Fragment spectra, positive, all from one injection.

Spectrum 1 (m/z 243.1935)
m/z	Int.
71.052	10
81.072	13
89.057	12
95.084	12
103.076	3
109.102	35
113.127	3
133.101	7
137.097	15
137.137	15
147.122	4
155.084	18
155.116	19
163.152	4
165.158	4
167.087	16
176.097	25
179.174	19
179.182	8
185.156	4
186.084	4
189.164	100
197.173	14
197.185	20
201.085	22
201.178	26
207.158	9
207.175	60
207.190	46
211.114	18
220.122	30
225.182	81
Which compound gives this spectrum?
Mass differences fit 2 H2O to 207.175, 3 H2O to 189.164. RT = 20.3 min

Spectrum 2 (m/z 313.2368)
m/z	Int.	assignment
109.101	2
121.101	3
123.080	2
123.118	3
125.096	5	C8H13O+
133.102	3
135.117	4	C10H15+
137.095	3
139.113	9	C9H15O+
147.117	4
149.134	3
155.105	3
161.133	3
165.127	3
167.146	2
171.102	9	C9H15O3+
173.134	2
179.139	2
181.126	4
207.141	3
221.155	3
231.210	6	C17H27+
241.196	5	C18H25+
249.221	14	C17H29O+
259.208	9	C18H27O+
277.217	89	C18H29O2+
295.227	100	C18H31O3+
313.235	5	C18H33O4+ precursor
What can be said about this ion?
Tentative composition C18H33O4+. This scan alone may not settle the call. RT = 20.1 min

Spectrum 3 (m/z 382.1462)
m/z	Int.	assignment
213.038	88
335.149	64
337.129	4	C15H22NaO7+
382.150	100	C16H25NNaO8+ precursor
What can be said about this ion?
Tentative composition C16H25NNaO8+. RT = 20.2 min

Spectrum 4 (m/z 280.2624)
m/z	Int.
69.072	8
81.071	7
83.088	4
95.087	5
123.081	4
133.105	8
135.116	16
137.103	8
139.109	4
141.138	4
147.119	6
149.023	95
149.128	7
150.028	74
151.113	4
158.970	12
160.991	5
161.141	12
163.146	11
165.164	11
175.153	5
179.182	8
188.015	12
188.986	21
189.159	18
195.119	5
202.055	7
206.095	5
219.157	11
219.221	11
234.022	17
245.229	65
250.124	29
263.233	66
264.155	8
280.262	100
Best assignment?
Tentative composition C18H34NO+. RT = 20.3 min

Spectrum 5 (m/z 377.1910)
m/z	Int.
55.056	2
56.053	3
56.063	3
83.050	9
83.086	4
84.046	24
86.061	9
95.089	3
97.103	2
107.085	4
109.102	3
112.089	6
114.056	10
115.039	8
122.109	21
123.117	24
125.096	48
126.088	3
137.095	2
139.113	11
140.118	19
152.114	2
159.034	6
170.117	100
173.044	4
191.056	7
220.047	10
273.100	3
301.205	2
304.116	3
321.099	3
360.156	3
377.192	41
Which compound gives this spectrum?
Tentative composition C21H29O6+. The call may need more than this one scan. RT = 20.2 min

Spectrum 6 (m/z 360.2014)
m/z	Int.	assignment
84.046	4
113.061	100	C6H9O2+
141.092	62	C8H13O2+
185.078	17
185.096	4	C13H13O+
278.212	4
329.923	5
343.198	7
344.010	4
Which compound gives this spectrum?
Ion C17H30NO7+, likely [M+NH4]+ of C17H26O7; structure open. This scan alone may not settle the call. RT = 20.3 min

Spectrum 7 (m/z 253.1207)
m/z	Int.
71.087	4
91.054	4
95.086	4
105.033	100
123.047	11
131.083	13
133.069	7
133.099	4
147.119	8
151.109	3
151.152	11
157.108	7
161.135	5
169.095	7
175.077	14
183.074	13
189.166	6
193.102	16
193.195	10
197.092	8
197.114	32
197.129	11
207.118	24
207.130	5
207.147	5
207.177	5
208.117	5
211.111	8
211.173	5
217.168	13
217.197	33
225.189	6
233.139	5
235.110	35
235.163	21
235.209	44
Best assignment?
Ion formula C17H17O2+; adduct and structure open. This scan alone may not settle the call. RT = 20.2 min

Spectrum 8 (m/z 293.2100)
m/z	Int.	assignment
105.070	1
107.088	1
123.044	1
133.104	2
135.120	1
137.102	2
141.093	2	C8H13O2+
147.121	2
149.100	4
151.114	7	C10H15O+
159.117	2	C12H15+
163.113	3	C11H15O+
165.133	1
169.098	1
173.126	1
173.139	1
175.149	2	C13H19+
177.132	4
205.112	1
219.160	6
223.136	10	C13H19O3+
223.159	2
235.025	1
247.204	6	C17H27O+
247.225	2
257.190	3	C18H25O+
257.208	1
275.203	26	C18H27O2+
288.285	1
293.211	100	C18H29O3+ precursor
Best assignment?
Ion C18H29O3+, likely [M+H]+ of C18H28O3; structure open. RT = 20.3 min

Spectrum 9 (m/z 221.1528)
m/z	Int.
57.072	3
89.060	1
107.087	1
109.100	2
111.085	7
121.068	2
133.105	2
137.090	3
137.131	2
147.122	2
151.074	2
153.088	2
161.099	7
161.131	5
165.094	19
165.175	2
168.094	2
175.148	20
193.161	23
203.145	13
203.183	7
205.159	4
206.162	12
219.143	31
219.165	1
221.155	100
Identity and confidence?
Ion formula C14H21O2+; adduct and structure open. This scan alone may not settle the call. RT = 20.3 min

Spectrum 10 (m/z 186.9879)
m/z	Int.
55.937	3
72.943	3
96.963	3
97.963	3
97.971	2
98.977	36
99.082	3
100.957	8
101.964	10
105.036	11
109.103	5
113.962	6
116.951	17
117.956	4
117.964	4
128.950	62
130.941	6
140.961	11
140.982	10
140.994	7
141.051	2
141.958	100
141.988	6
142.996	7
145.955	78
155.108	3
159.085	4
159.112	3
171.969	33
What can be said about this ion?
Likely inorganic or metal-containing ion. RT = 20.3 min

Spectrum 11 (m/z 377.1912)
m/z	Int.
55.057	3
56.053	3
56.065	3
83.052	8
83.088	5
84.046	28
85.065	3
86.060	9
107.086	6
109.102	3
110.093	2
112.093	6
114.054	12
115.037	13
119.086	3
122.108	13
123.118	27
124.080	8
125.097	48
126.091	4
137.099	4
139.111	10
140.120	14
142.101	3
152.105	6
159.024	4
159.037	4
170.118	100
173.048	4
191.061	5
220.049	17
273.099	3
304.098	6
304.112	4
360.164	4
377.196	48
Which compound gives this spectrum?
Fragments with one fitting formula: 123.118 C9H15+, 86.060 C4H8NO+, 84.046 C4H6NO+. Possible markers: 84.046 (glutamate or glutamine fragment). RT = 20.3 min

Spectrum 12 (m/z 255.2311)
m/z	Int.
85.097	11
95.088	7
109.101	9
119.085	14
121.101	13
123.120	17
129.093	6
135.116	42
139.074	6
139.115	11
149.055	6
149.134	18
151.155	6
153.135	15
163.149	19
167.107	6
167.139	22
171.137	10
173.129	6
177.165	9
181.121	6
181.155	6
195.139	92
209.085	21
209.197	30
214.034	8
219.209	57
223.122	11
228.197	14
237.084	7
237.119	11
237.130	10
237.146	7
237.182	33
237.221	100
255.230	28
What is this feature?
Ion formula C16H31O2+; adduct and structure open. RT = 20.2 min

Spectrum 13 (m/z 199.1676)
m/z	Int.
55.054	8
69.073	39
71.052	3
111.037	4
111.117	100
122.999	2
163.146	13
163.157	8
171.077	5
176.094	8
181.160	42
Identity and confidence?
Fragments with one fitting formula: 111.117 C8H15+, 55.054 C4H7+. RT = 20.3 min

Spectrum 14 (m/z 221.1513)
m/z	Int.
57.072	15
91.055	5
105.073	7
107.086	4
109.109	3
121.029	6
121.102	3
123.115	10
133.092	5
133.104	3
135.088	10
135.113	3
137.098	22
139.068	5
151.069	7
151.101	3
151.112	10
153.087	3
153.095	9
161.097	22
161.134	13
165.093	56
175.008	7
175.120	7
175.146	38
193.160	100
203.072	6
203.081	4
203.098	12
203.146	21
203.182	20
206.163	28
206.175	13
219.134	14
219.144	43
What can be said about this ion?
Ion formula C14H21O2+; adduct and structure open. This scan alone may not settle the call. RT = 20.2 min

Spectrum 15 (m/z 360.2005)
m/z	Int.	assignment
55.019	6	C3H3O+
113.060	91	C6H9O2+
115.042	2
125.095	11
141.090	100	C8H13O2+
185.077	9
185.090	4
213.113	5	C11H17O4+
230.230	7
343.160	6
360.201	4	C17H30NO7+ precursor
Best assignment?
Ion C17H30NO7+, likely [M+NH4]+ of C17H26O7; structure open. This scan alone may not settle the call. RT = 20.3 min

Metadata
Mass spectrometer: TripleTOF 5600
Run type: medium control
Material: culture medium
Method: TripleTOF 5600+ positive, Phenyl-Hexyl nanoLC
Treatment: 1 M NaCl (optimal)
Project: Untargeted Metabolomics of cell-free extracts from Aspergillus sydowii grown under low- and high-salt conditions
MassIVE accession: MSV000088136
